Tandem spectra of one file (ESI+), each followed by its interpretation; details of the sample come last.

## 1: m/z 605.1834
++++ (60-100%) | 605.1837 [precursor]
+++ (25-60%) | 361.0890 [C16H18NaO8+]
++ (5-25%) | 217.0470 [C10H10NaO4+]
+ (0-5%) | 513.1348 345.0940 [C16H18NaO7+] 289.0681 [C13H14NaO6+] 259.0575 [C12H12NaO5+] 205.0472 [C9H10NaO4+] 173.0572 [C9H10NaO2+] 172.0493
Annotation: Ion C27H34NaO14+, likely [M+Na]+ of C27H34O14; structure open. Confidence 0.72. Retention 2.9 min.

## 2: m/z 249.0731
++++ (60-100%) | 249.0732 [precursor]
+++ (25-60%) | 231.0627 [C11H12NaO4+ (H2O lost)] 219.0626 [C10H12NaO4+ (CH2O lost)] 217.0470 [C10H10NaO4+ (CH4O lost)]
++ (5-25%) | 231.1377 213.1273 203.1433 199.0364 198.1039 187.0366 [C9H8NaO3+ (C2H6O2 lost)] 185.1323 157.1010
+ (0-5%) | 231.0972 203.0679 [C10H12NaO3+ (CH2O2 lost)] 189.1275 173.1323 171.1165 161.0959 159.1171 145.1011 133.1011 119.0856 [C9H11+]
Annotation: Tentatively Genipin, COC(=O)C1=COC(O)C2C(CO)=CCC12 (C11H14O5, [M+Na]+). Confidence 0.52. Retention 2.9 min.
Structure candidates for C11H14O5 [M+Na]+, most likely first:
- Genipin, COC(=O)C1=COC(O)C2C(CO)=CCC12 52%
- COCC1=COC(O)C2C1=CC(O)C21CO1 (in silico) 3%
- none of these 45%

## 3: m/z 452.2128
++++ (60-100%) | 209.0807 [C11H13O4+]
++ (5-25%) | 195.0651 [C10H11O4+] 177.0545 [C10H9O3+] 149.0596 [C9H9O2+]
Annotation: [M+NH4]+ of C19H30O11; a weak lead is 7-O-Ethylmorroniside, CCOC1CC2C(C(=O)OC)=COC(OC3OC(CO)C(O)C(O)C3O)C2C(C)O1 or something close to it. Class: Prenol lipids. Confidence 0.51. Retention 2.8 min.
Structure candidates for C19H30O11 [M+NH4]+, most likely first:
- 7-O-Ethylmorroniside, CCOC1CC2C(C(=O)OC)=COC(OC3OC(CO)C(O)C(O)C3O)C2C(C)O1 36%
- Secologanin dimethyl acetal, C=CC1C(OC2OC(CO)C(O)C(O)C2O)OC=C(C(=O)OC)C1CC(OC)OC 4%
- CCOC1CC(C)(O)C2C(OC3OC(CO)C(O)C(O)C3O)OC=C(C(=O)OC)C12 (in silico) 4%
- CCOC1(C)CC(O)C2C(C(=O)OC)=COC(OC3OC(CO)C(O)C(O)C3O)C21 (in silico) 3%
- none of these 53%

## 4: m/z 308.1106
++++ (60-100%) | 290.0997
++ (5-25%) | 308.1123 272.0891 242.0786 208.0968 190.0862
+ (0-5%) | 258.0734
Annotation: Likely calcium adduct ion: CaC7H23N3O6Na+. Confidence 0.51. Retention 2.9 min.

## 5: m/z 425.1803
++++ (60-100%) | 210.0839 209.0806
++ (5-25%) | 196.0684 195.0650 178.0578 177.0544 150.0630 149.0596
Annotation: The ion is C21H29O9+. A better scan would help confirm this. Much of the strong signal is not assigned to this ion. Retention 2.8 min.

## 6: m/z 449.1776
++++ (60-100%) | 449.1787 [precursor]
++ (5-25%) | 287.1250 [C15H20NaO4+] 286.1175 [C15H19NaO4+•] 270.1777 252.1673 234.1567 216.1463 188.1514 174.1355 173.1322 [C13H17+] 97.0288 [C5H5O2+] 85.0290 [C4H5O2+]
+ (0-5%) | 269.1750 [C15H25O4+] 251.1644 [C15H23O3+] 233.1535 [C15H21O2+] 215.1429 [C15H19O+] 204.1464 198.1366 187.1474 [C14H19+] 172.1197 171.1173 [C13H15+] 133.1015 [C10H13+]
Annotation: Ion formula probably C21H30NaO9+. Another ion of the same compound would help confirm this. Confidence 0.77. Retention 2.9 min.

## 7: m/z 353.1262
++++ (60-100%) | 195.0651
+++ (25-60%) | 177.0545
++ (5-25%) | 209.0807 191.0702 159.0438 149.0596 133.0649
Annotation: Tentative formulas, best first: C17H22ClN2O4+ (90% of fragment height). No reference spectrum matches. Retention 2.8 min.

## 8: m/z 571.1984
++++ (60-100%) | 297.0942 [C12H18NaO7+]
+++ (25-60%) | 265.0681 [C11H14NaO6+]
++ (5-25%) | 247.0574 [C11H12NaO5+]
+ (0-5%) | 163.0367 [C7H8NaO3+]
Annotation: Ion formula probably C24H36NaO14+. Confidence 0.74. Retention 2.8 min.

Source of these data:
Sample origin: Stachytarpheta cayennensis
MS platform: Q Exactive
Sample metadata: latitude and longitude as deposited: 21.63 N, 158.04 W; method: C18 reverse phase, positive mode, Q Exactive; material: plant; extract: methanol-water (4:1)
Study: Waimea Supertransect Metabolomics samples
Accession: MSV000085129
